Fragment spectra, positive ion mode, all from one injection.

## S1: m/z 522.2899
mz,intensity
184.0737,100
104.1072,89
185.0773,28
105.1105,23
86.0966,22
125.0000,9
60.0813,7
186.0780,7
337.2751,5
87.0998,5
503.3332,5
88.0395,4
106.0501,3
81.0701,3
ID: By mass alone: 104.1072 C5H14NO+, 86.0966 C5H12N+, 60.0813 C3H10N+. Possible markers: 104.1072 (choline). Retention time: 6.1 min.

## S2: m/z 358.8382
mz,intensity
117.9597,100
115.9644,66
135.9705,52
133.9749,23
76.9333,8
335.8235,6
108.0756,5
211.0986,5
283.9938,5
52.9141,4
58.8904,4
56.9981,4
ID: Likely inorganic or metal-containing ion. Retention time: 8.3 min.

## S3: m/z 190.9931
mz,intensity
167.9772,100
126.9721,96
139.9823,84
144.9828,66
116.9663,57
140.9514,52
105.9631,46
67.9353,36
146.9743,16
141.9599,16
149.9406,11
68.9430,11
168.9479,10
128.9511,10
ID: Likely inorganic or metal-containing ion. Retention time: 12.0 min.

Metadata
Species: Mus musculus
Instrument: Q Exactive
Preparation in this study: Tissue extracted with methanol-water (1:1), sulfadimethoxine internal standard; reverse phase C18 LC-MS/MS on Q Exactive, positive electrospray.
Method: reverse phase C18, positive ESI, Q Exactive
Extract: methanol-water (1:1)
Data set: ABX 3D Mouse Plates 1-16
Repository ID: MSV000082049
